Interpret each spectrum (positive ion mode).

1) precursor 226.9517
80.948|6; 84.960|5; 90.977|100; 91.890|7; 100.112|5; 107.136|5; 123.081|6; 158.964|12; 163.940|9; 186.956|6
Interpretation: Likely inorganic or metal-containing ion. Confidence 0.80. RT = 2.5 min

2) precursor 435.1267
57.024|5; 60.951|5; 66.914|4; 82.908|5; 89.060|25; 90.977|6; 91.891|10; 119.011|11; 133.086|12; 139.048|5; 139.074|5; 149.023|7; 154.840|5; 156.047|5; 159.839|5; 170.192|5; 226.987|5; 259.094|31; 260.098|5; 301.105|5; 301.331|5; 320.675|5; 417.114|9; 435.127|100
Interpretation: Ion formula probably C19H24NaO10+. RT = 3.0 min

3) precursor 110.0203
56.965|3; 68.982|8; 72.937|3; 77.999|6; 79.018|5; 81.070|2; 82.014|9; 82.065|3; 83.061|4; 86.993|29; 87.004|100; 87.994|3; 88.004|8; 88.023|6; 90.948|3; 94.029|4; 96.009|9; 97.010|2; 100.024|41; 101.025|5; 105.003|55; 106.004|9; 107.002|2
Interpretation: Likely magnesium adduct ion: MgC2H4N3O+. Confidence 0.65. RT = 2.9 min

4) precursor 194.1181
58.066|19 "C3H8N+ (C8H8O2 lost)"; 74.024|3 "C2H4NO2+ (C9H12 lost)"; 83.930|5; 89.060|18; 101.865|3; 102.948|3; 103.956|4; 106.905|3; 110.097|3 "C7H12N+ (C4H4O2 lost)"; 125.964|4; 126.972|7; 131.951|6; 135.044|53 "C8H7O2+ (C3H9N lost)"; 136.048|9; 141.971|5; 143.975|4; 149.060|4 "C9H9O2+ (C2H7N lost)"; 149.962|8; 170.973|7; 172.978|5; 194.118|100 "precursor"
Interpretation: Ion formula probably C11H16NO2+. Confidence 0.66. RT = 2.4 min.
Candidates for C11H16NO2 [M]+, with the chance of each: (3-carboxyphenyl)methyl-trimethylazanium, C[N+](C)(C)Cc1cccc(C(=O)O)c1 0.47; (4-carboxyphenyl)methyl-trimethylazanium, C[N+](C)(C)Cc1ccc(C(=O)O)cc1 0.05; something else 0.48

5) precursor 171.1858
55.055|3; 71.049|2; 72.045|7; 72.081|9 "C4H10N+ (C6H13N lost)"; 83.086|2; 86.097|6 "C5H12N+ (C5H11N lost)"; 88.953|9; 89.071|10; 100.112|100 "C6H14N+ (C4H9N lost)"; 101.116|6; 109.101|4; 111.081|5; 113.108|10 "C6H13N2+ (C4H10 lost)"; 125.096|3; 128.144|5 "C8H18N+ (C2H5N lost)"; 130.967|6; 131.930|3; 142.147|48; 143.150|5; 148.027|2; 148.977|11; 149.941|4; 171.186|17 "precursor"
Interpretation: Ion C10H23N2+, likely [M+H]+ of C10H22N2; structure open. Confidence 0.89. RT = 2.9 min.
Candidates for C10H22N2 [M+H]+, with the chance of each: N,N,N',N'-tetraethylethene-1,2-diamine, CCN(C=CN(CC)CC)CC 0.17; something else 0.83

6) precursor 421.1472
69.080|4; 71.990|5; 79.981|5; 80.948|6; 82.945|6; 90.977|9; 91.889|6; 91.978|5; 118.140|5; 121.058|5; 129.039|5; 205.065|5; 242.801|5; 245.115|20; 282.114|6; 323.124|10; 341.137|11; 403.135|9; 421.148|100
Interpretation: Ion formula probably C19H26NaO9+. RT = 2.9 min

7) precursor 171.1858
55.055|6 "C4H7+ (C6H16N2 lost)"; 67.055|5 "C5H7+ (C5H16N2 lost)"; 69.070|8 "C5H9+ (C5H14N2 lost)"; 71.049|17; 72.045|9; 72.081|7 "C4H10N+ (C6H13N lost)"; 81.070|7 "C6H9+ (C4H14N2 lost)"; 83.086|9 "C6H11+ (C4H12N2 lost)"; 88.953|8; 89.071|12; 93.070|9 "C7H9+ (C3H14N2 lost)"; 97.065|8; 100.112|100 "C6H14N+ (C4H9N lost)"; 107.086|12; 107.951|7; 109.101|8; 111.081|20; 113.107|10 "C6H13N2+ (C4H10 lost)"; 125.096|16; 128.144|8 "C8H18N+ (C2H5N lost)"; 130.967|19; 131.930|6; 142.147|37; 148.977|28; 149.941|9; 150.014|5; 153.091|6; 171.186|12 "precursor"
Interpretation: Ion C10H23N2+, likely [M+H]+ of C10H22N2; structure open. Confidence 0.85. RT = 2.4 min

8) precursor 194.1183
53.950|3; 55.055|2 "C4H7+ (C7H9NO2 lost)"; 58.066|19 "C3H8N+ (C8H8O2 lost)"; 61.035|2; 72.081|3 "C4H10N+ (C7H6O2 lost)"; 89.060|14; 91.891|4; 95.086|3 "C7H11+ (C4H5NO2 lost)"; 107.086|3 "C8H11+ (C3H5NO2 lost)"; 113.890|3; 121.101|4 "C9H13+ (C2H3NO2 lost)"; 126.128|3; 126.972|6; 130.017|4; 131.951|5; 133.086|4; 135.044|53 "C8H7O2+ (C3H9N lost)"; 135.081|3 "C9H11O+ (C2H5NO lost)"; 135.117|32 "C10H15+ (CHNO2 lost)"; 136.121|4; 149.060|5 "C9H9O2+ (C2H7N lost)"; 149.962|6; 170.974|4; 172.978|5; 177.091|3 "C11H13O2+ (NH3 lost)"; 177.164|3; 194.118|100 "precursor"
Interpretation: Ion formula probably C11H16NO2+. Confidence 0.80. RT = 3.0 min.
Candidates, with the chance of each: (3-carboxyphenyl)methyl-trimethylazanium, C[N+](C)(C)Cc1cccc(C(=O)O)c1 as [M]+ 0.30; (4-carboxyphenyl)methyl-trimethylazanium, C[N+](C)(C)Cc1ccc(C(=O)O)cc1 as [M]+ 0.17; 1,3-Benzodioxolylbutanamine, CCC(N)Cc1ccc2c(c1)OCO2 as [M+H]+ 0.07; something else 0.46

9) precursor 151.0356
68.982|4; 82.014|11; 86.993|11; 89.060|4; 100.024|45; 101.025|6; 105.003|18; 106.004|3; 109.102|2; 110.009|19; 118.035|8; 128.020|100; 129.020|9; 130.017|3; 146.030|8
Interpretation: Likely magnesium adduct ion: MgC5H7N2O2+. Confidence 0.79. RT = 3.0 min

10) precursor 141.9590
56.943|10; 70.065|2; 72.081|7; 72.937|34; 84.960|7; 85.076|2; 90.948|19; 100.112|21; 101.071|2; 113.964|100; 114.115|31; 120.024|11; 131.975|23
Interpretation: Likely inorganic or metal-containing ion. Confidence 0.80. RT = 2.7 min

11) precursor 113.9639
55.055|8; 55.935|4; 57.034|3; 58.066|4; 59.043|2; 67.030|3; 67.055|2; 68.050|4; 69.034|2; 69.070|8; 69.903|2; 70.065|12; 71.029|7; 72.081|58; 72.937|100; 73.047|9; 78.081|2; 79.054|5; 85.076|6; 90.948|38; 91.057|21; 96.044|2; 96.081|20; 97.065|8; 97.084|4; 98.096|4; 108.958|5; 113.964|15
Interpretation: Likely iron adduct ion: FeC2H4NO+. This scan alone may not settle the call. Confidence 0.95. RT = 2.4 min

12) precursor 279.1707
80.948|2; 86.097|100 "C5H12N+ (C10H11NO3 lost)"; 87.100|5; 120.081|34 "C8H10N+ (C7H13NO3 lost)"; 121.084|2; 166.087|11 "C9H12NO2+ (C6H11NO lost)"; 279.171|5 "precursor"
Interpretation: [M+H]+ of C15H22N2O3; a weak lead is H-Leu-Phe-OH, CC(C)CC(N)C(=O)NC(Cc1ccccc1)C(=O)O or something close to it. Likely class: Carboxylic acids and derivatives. Confidence 0.53. RT = 2.6 min.
Candidates for C15H22N2O3 [M+H]+, with the chance of each: H-Leu-Phe-OH, CC(C)CC(N)C(=O)NC(Cc1ccccc1)C(=O)O 0.53; H-Ile-Phe, CCC(C)C(N)C(=O)NC(Cc1ccccc1)C(=O)O 0.06; something else 0.41

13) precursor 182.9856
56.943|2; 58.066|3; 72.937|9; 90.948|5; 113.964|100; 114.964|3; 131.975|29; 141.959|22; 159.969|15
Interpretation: Likely inorganic or metal-containing ion. Confidence 0.80. RT = 2.8 min

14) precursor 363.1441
50.075|3; 80.948|4; 84.919|3; 86.944|3; 87.044|4; 87.063|3; 89.023|3; 90.977|19; 117.070|4 "C9H9+"; 141.019|7 "C6H5O4+"; 142.074|3; 151.858|3; 159.117|100 "C12H15+"; 160.120|13; 164.921|3; 180.045|4; 199.112|3; 234.005|3; 277.791|4
Interpretation: Ion formula probably C19H23O7+. Confidence 0.77. RT = 2.9 min

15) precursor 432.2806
87.044|5 "C4H7O2+"; 89.060|100 "C4H9O2+ from *CCOCCO"; 90.063|4; 131.071|2; 133.086|63 "C6H13O3+ from *CCOCCOCCO"; 134.090|4; 175.112|2; 177.112|15 "C8H17O4+ from *CCOCCOCCOCCO"; 221.139|3; 415.254|11 "C18H39O10+ (NH3 lost)"; 416.258|3
Interpretation: Likely Nonaethylene glycol, OCCOCCOCCOCCOCCOCCOCCOCCOCCO (C18H38O10, [M+NH4]+). Likely class: Organooxygen compounds. Confidence 0.88. RT = 2.5 min.
Candidates for C18H38O10 [M+NH4]+, with the chance of each: Nonaethylene glycol, OCCOCCOCCOCCOCCOCCOCCOCCOCCO 0.88; something else 0.12

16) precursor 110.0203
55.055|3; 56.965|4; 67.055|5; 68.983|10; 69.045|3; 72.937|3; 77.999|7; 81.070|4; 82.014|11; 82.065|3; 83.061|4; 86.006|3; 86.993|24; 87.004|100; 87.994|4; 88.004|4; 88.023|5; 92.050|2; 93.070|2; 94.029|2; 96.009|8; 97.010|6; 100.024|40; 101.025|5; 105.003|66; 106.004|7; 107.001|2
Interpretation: Likely magnesium adduct ion: MgC2H4N3O+. Confidence 0.65. RT = 2.6 min

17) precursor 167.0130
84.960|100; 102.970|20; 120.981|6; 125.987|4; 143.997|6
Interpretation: Likely inorganic or metal-containing ion. Confidence 0.80. RT = 2.8 min

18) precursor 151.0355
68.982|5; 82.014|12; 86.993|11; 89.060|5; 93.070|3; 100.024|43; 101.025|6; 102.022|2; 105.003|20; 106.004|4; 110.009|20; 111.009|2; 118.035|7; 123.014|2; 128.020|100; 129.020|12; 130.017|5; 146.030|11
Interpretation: Likely magnesium adduct ion: MgC5H7N2O2+. Confidence 0.79. RT = 2.6 min

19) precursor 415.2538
54.027|5; 55.952|4; 80.948|11; 86.097|7; 89.060|100 "C4H9O2+ from *CCOCCO"; 90.977|7; 126.838|5; 133.086|41 "C6H13O3+ from *CCOCCOCCO"; 177.113|6 "C8H17O4+ from *CCOCCOCCOCCO"; 219.749|6; 243.218|6; 272.002|6; 273.893|6; 292.800|6
Interpretation: Likely Nonaethylene glycol, OCCOCCOCCOCCOCCOCCOCCOCCOCCO (C18H38O10, [M+H]+). Likely class: Organooxygen compounds. This scan alone may not settle the call. Confidence 0.90. RT = 2.5 min.
Candidates for C18H38O10 [M+H]+, with the chance of each: Nonaethylene glycol, OCCOCCOCCOCCOCCOCCOCCOCCOCCO 0.90; something else 0.10
